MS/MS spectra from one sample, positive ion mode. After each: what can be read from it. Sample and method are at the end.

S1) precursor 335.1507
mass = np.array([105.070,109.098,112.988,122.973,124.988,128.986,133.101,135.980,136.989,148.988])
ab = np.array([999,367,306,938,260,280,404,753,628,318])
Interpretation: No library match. No formula scored well. Fragments with one fitting formula: 105.070 C8H9+. tR 686 s.

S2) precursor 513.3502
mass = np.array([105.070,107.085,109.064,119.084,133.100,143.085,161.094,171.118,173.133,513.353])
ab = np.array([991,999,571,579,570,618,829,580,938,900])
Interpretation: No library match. No formula scored well. Fragments with one fitting formula: 173.133 C13H17+, 143.085 C11H11+, 107.085 C8H11+, 105.070 C8H9+. tR 686 s.

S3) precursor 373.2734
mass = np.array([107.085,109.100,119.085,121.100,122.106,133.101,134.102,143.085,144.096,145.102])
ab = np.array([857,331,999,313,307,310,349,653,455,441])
ann = ["C8H11+","C8H13+","C9H11+","","","","","C11H11+","","C11H13+"]
Interpretation: Best ion formula, uncertain: C24H37O3+. (p = 0.71). tR 691 s.

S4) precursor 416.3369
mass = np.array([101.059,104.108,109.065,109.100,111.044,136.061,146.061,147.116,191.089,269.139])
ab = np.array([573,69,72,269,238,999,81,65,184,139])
ann = ["C5H9O2+","C5H14NO+","C7H9O+","C8H13+","C6H7O2+","C4H10NO4+","C9H8NO+","C11H15+","",""]
Interpretation: Best ion formula, uncertain: C23H46NO5+. This scan alone may not settle the call. (p = 0.74). tR 692 s.

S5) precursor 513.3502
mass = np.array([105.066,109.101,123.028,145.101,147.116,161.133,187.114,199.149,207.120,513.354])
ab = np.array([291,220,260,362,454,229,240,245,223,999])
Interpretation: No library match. No formula scored well. Fragments with one fitting formula: 161.133 C12H17+, 147.116 C11H15+, 145.101 C11H13+, 109.101 C8H13+. tR 692 s.

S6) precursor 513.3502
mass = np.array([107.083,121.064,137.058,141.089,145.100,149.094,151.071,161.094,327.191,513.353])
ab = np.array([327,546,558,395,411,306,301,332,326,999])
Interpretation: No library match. No formula scored well. tR 694 s.

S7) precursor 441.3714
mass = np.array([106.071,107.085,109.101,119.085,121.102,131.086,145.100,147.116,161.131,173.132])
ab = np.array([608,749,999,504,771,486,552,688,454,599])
ann = ["","C8H11+","C8H13+","C9H11+","","C10H11+","C11H13+","C11H15+","C12H17+","C13H17+"]
Interpretation: Best ion formula, uncertain: C30H49O2+. (p = 0.90). tR 694 s.

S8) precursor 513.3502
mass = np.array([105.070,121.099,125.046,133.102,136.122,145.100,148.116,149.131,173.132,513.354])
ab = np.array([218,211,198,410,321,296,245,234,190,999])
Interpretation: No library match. No formula scored well. Fragments with one fitting formula: 173.132 C13H17+, 105.070 C8H9+. tR 695 s.

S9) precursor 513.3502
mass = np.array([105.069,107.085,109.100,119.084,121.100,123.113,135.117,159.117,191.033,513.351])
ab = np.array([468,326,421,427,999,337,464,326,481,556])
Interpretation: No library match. No formula scored well. Fragments with one fitting formula: 159.117 C12H15+, 135.117 C10H15+, 107.085 C8H11+, 105.069 C8H9+. tR 697 s.

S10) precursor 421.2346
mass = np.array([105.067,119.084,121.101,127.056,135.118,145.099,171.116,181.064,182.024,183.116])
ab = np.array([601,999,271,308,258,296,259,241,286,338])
ann = ["","C9H11+","","","","C11H13+","C13H15+","","","C14H15+"]
Interpretation: Best ion formula, uncertain: C22H38KO5+. Another ion of the same compound would help confirm this. (p = 0.56). tR 698 s.

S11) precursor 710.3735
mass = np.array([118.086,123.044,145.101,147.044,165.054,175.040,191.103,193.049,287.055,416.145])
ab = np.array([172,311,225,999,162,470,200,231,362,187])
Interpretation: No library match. No formula scored well. Fragments with one fitting formula: 145.101 C11H13+, 118.086 C5H12NO2+. tR 701 s.

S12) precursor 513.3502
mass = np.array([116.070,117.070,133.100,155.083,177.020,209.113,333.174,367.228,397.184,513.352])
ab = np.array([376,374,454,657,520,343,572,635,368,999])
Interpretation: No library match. No formula scored well. Fragments with one fitting formula: 117.070 C9H9+, 116.070 C5H10NO2+. tR 702 s.

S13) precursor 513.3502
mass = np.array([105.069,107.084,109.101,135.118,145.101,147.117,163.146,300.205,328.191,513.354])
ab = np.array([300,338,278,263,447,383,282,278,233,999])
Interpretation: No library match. No formula scored well. Fragments with one fitting formula: 147.117 C11H15+, 145.101 C11H13+, 109.101 C8H13+, 105.069 C8H9+. tR 703 s.

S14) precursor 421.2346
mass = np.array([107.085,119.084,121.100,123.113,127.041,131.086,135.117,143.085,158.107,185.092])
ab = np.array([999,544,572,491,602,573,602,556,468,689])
ann = ["C8H11+","C9H11+","","","","C10H11+","C10H15+","C11H11+","","C8H18KO2+"]
Interpretation: Best ion formula, uncertain: C22H38KO5+. Another ion of the same compound would help confirm this. (p = 0.72). tR 708 s.

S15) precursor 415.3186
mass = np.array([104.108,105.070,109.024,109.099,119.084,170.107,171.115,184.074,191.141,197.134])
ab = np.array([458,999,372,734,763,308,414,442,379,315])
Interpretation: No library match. No formula scored well. Fragments with one fitting formula: 105.070 C8H9+, 104.108 C5H14NO+. tR 708 s.

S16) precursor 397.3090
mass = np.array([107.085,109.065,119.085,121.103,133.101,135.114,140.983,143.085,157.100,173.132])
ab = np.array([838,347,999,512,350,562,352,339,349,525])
ann = ["C8H11+","C7H9O+","C9H11+","","","","","C11H11+","C12H13+","C13H17+"]
Interpretation: Best ion formula, uncertain: C27H41O2+. (p = 0.57). tR 709 s.

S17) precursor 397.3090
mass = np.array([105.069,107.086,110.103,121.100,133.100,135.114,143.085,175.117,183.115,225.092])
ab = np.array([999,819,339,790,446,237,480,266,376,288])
ann = ["C8H9+","C8H11+","","","","","C11H11+","","C14H15+",""]
Interpretation: Best ion formula, uncertain: C27H41O2+. (p = 0.66). tR 712 s.

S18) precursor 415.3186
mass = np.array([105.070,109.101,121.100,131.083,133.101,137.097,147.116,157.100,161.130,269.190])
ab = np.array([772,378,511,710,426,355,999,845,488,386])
ann = ["C8H9+","C8H13+","","","","","C11H15+","C12H13+","","C19H25O+"]
Interpretation: Ion C27H43O3+, likely [M+H]+ of C27H42O3; structure open. (p = 0.84). tR 713 s.
Candidates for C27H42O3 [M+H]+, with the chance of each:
- diosgenin, CC1CCC2(OC1)OC1CC3C4CC=C5CC(O)CCC5(C)C4CCC3(C)C1C2C, p=0.14
- CC(C)CCC1(O)OC2CC3C4CCC5CC(=O)C=CC5(C)C4CCC3(C)C2C1C, p=0.07
- Pseudodiosgenin, CC1=C(CCC(C)CO)OC2CC3C4CC=C5CC(O)CCC5(C)C4CCC3(C)C12, p=0.04
- 1,3-dihydroxy-9,10-seco-5,7,10(19)-cholestatrien-22-one, C=C1C(=CC=C2CCCC3(C)C2CCC3C(C)C(=O)CCC(C)C)CC(O)CC1O, p=0.04
- not listed, p=0.71

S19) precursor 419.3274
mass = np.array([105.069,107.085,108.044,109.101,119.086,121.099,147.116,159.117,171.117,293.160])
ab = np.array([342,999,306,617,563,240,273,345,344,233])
ann = ["C8H9+","C8H11+","","C8H13+","C9H11+","","C11H15+","C12H15+","C13H15+",""]
Interpretation: Best ion formula, uncertain: C30H43O+. Another ion of the same compound would help confirm this. (p = 0.53). tR 714 s.

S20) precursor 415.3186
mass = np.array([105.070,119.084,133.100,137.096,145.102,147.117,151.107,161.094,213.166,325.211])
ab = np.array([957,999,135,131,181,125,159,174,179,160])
ann = ["C8H9+","C9H11+","","C9H13O+","C11H13+","C11H15+","","C11H13O+","",""]
Interpretation: Best ion formula, uncertain: C27H43O3+. This scan alone may not settle the call. (p = 0.83). tR 714 s.
Candidates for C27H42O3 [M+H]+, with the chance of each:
- Metenolone enanthate, CCCCCCC(=O)OC1CCC2C3CCC4CC(=O)C=C(C)C4(C)C3CCC12C, p=0.15
- not listed, p=0.85

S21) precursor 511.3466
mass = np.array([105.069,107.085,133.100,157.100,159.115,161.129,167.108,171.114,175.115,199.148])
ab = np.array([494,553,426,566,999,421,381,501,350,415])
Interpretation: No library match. No formula scored well. Fragments with one fitting formula: 105.069 C8H9+. tR 715 s.

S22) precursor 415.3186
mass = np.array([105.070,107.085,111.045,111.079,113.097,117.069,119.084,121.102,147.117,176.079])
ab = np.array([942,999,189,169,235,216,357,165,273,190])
ann = ["C8H9+","C8H11+","","C7H11O+","C7H13O+","C9H9+","C9H11+","","C11H15+",""]
Interpretation: Best ion formula, uncertain: C27H43O3+. (p = 0.85). tR 715 s.
Candidates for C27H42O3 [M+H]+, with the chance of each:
- Metenolone enanthate, CCCCCCC(=O)OC1CCC2C3CCC4CC(=O)C=C(C)C4(C)C3CCC12C, p=0.21
- not listed, p=0.79

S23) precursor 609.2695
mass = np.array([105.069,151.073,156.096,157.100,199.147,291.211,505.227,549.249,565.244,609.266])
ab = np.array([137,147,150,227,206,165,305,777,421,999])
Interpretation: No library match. No formula scored well. Mass differences fit C2H4O2 to 549.249. Fragments with one fitting formula: 105.069 C8H9+. tR 716 s.

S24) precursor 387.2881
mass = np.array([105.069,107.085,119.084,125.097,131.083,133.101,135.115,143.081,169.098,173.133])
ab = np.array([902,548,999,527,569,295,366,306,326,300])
ann = ["C8H9+","C8H11+","C9H11+","C8H13O+","","","","","","C13H17+"]
Interpretation: Best ion formula, uncertain: C25H39O3+. (p = 0.59). tR 719 s.

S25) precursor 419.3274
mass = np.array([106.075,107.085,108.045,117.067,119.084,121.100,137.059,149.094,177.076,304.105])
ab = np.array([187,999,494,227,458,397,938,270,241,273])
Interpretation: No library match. Tentative formulas, best first: C25H43N2O3+ (75% of fragment height). tR 721 s.

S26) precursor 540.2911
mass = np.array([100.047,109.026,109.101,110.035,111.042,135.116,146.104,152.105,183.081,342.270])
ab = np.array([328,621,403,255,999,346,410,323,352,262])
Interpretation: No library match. No formula scored well. Fragments with one fitting formula: 135.116 C10H15+, 109.101 C8H13+. tR 721 s.

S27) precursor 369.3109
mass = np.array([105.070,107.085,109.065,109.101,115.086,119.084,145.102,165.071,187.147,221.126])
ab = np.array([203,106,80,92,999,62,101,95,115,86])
ann = ["C8H9+","C8H11+","C7H9O+","C8H13+","C5H11N2O+","C9H11+","C11H13+","","C14H19+",""]
Interpretation: Best ion formula, uncertain: C21H41N2O3+. (p = 0.69). tR 724 s.

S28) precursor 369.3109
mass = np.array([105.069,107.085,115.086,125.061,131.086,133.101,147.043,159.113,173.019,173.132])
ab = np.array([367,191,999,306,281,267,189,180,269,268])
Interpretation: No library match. No formula scored well. Fragments with one fitting formula: 131.086 C10H11+, 115.086 C5H11N2O+, 105.069 C8H9+. tR 724 s.

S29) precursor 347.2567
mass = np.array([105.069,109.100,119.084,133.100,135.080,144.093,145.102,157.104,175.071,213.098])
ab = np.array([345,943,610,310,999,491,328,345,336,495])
ann = ["C8H9+","C8H13+","C9H11+","","C9H11O+","","C11H13+","","",""]
Interpretation: Best ion formula, uncertain: C22H35O3+. (p = 0.68). tR 726 s.

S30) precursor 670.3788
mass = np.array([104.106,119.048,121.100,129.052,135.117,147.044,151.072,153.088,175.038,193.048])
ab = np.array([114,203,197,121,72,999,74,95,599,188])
ann = ["","C8H7O+","","","C10H15+","C9H7O2+","","","C10H7O3+","C10H9O4+"]
Interpretation: Best ion formula, uncertain: C34H56NO12+. (p = 0.57). tR 727 s.

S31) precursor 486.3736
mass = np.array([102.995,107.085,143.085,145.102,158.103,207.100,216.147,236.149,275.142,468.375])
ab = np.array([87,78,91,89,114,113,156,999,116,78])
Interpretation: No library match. No formula scored well. Fragments with one fitting formula: 145.102 C11H13+, 143.085 C11H11+. tR 729 s.

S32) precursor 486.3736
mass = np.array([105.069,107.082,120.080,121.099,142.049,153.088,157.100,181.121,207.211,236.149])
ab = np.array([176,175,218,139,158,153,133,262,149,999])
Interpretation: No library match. No formula scored well. Fragments with one fitting formula: 142.049 C6H8NO3+, 105.069 C8H9+. tR 730 s.

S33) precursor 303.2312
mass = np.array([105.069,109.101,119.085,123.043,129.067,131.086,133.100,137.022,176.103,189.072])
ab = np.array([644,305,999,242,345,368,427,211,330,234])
ann = ["C8H9+","C8H13+","C9H11+","C7H7O2+","","C10H11+","","","",""]
Interpretation: Ion C20H31O2+, likely [M+H]+ of C20H30O2; structure open. (p = 0.80). tR 734 s.
Candidates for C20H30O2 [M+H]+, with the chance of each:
- Metenolone, CC1=CC(=O)CC2CCC3C4CCC(O)C4(C)CCC3C12C, p=0.16
- not listed, p=0.84

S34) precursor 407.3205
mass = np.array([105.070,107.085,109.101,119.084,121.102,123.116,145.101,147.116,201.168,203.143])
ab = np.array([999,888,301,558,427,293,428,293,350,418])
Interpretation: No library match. No formula scored well. Fragments with one fitting formula: 145.101 C11H13+, 123.116 C9H15+, 109.101 C8H13+, 107.085 C8H11+, 105.070 C8H9+. tR 734 s.

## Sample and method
Source: Oldenlandia diffusa
MS platform: 6545 Q-TOF LC/MS
Preparation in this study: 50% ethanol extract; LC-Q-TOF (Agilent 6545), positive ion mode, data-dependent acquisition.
Material: herbal medicine (traditional Chinese medicine) extract
Extract: 50% ethanol
Data set: TCM BHSSC 50% EtOH extract Positive ion data
Keywords: TCM, 50% EtOH extract
